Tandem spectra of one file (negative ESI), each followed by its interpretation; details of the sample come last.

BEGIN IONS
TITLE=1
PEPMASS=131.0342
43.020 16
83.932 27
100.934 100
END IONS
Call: Ion formula probably C5H7O4-. A better scan would help confirm this. Much of the strong signal is not assigned to this ion. tR 1.8 min. CE 30.

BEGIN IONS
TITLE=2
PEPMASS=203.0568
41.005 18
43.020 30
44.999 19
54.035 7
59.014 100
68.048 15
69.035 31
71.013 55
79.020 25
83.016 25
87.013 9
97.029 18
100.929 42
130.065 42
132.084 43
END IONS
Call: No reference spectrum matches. No confident formula. Small ions: 71.013 C3H3O2-, 59.014 C2H3O2-, 54.035 C3H4N-, 43.020 C2H3O-, 41.005 C2HO-. The spectrum may be mixed. tR 1.6 min. CE 30.

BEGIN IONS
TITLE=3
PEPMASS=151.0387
59.015 100 C2H3O2- loss of C6H4O
61.991 30
66.010 6
END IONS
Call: Ion formula probably C8H7O3-. Estimated probability 0.86. The spectrum may be mixed. tR 1.7 min. CE 30.

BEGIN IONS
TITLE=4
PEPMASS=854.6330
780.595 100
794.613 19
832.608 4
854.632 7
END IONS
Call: Composition C48H89NO9P-; not identified further. tR 1.8 min. CE 30.

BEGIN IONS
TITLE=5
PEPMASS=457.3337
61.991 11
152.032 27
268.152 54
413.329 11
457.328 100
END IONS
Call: Ion formula probably C29H45O4-. A better scan would help confirm this. Much of the strong signal is not assigned to this ion. The spectrum may be mixed. tR 1.7 min. CE 30.

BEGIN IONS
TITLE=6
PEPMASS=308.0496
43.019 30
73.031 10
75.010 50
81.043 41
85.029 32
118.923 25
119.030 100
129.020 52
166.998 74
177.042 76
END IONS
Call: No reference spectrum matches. No confident formula. Small ions: 75.010 C2H3O3-, 73.031 C3H5O2-, 43.019 C2H3O-. The spectrum may be mixed. tR 1.6 min. CE 30.

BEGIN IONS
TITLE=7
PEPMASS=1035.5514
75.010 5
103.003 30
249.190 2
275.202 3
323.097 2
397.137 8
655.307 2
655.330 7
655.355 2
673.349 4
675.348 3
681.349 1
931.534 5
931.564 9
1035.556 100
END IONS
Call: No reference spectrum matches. No confident formula. Small ions: 103.003 C3H3O4-, 75.010 C2H3O3-. tR 1.6 min. CE 30.

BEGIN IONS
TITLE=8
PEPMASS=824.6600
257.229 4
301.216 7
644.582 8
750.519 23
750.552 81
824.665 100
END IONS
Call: Ion formula probably C48H90NO9-. Another ion of the same compound would help confirm this. The spectrum may be mixed. tR 1.6 min. CE 30.

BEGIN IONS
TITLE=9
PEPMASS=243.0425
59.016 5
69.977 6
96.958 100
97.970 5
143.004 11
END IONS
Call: Reads as inorganic or metal-containing ion. Estimated probability 0.80. The spectrum may be mixed. tR 1.6 min. CE 30.

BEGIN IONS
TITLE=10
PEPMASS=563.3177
153.027 5
156.067 11
208.046 6
253.091 85 C9H17O8-
283.227 29 C17H31O3-
283.246 39 C21H31-
283.264 7 C18H35O2-
327.229 100 C22H31O2-
355.177 80 C18H27O7-
536.276 10
END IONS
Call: Ion formula probably C31H47O9-. A better scan would help confirm this. Estimated probability 0.73. tR 1.7 min. CE 30.

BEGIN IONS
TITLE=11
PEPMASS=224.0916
41.003 7 C2HO-
45.000 17
57.035 16 C3H5O-
59.015 17 C2H3O2-
61.987 6
69.036 7 C4H5O-
71.014 35 C3H3O2-
79.021 9 C5H3O-
83.014 26 C4H3O2-
85.030 7 C4H5O2-
87.008 13 C3H3O3-
95.020 8
97.029 62 C5H5O2-
113.025 28 C5H5O3-
115.039 17 C5H7O3-
137.062 7 C8H9O2- loss of C3H5NO2
143.034 37 C6H7O4- loss of C5H7N
161.045 100
END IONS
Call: Ion formula probably C11H14NO4-. Estimated probability 0.69. The spectrum may be mixed. tR 1.7 min. CE 30.

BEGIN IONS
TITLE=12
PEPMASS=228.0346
41.999 12 CNO-
57.032 5
60.977 100 CHOS-
66.002 43
72.978 91
98.005 12
114.986 20 C4H3O2S-
126.002 28 C5H4NOS-
134.024 51 C7H4NO2- loss of C2H6O2S
140.015 7
END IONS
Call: Likely formula C9H11NO4S ([M-H]-, ion C9H10NO4S-). Estimated probability 0.87. The spectrum may be mixed. tR 1.7 min. CE 30.

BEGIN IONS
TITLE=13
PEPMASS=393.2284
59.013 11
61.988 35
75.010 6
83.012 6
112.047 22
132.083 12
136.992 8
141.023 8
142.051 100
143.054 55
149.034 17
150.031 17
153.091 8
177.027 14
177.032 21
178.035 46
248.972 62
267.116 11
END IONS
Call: Ion formula probably C22H33O6-. Another ion of the same compound would help confirm this. Much of the strong signal is not assigned to this ion. The spectrum may be mixed. tR 1.6 min. CE 30.

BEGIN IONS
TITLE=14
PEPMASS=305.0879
41.002 19 C2HO-
43.021 29 C2H3O-
45.000 25
57.036 17 C3H5O-
59.015 85 C2H3O2-
69.035 31 C4H5O-
71.014 100 C3H3O2-
73.030 19 C3H5O2-
97.029 91 C5H5O2-
101.022 60
108.022 31
110.036 39
113.024 39 C5H5O3-
125.028 50
127.047 33
128.986 17
131.007 17
161.014 66
END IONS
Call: Likely formula C12H18O9 ([M-H]-, ion C12H17O9-). Estimated probability 0.72. tR 1.8 min. CE 30.

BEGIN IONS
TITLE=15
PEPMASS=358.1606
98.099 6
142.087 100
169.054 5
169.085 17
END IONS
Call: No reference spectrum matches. Tentative formulas, best first: C15H24N3O7- 0.32; C13H29NO8P- 0.09. Small ions: 98.099 C6H12N-. tR 1.8 min. CE 30.

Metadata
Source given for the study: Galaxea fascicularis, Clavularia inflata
MS platform: ABI Sciex 6600 TripleTOF
Sample: method: HILIC, negative mode; treatment: control (27 °C); time: 72 h; material: whole coral holobiont; chromatography: HILIC; ACQUITY UPLC BEH Amide (100 x 2.1mm,1.7um)
Study: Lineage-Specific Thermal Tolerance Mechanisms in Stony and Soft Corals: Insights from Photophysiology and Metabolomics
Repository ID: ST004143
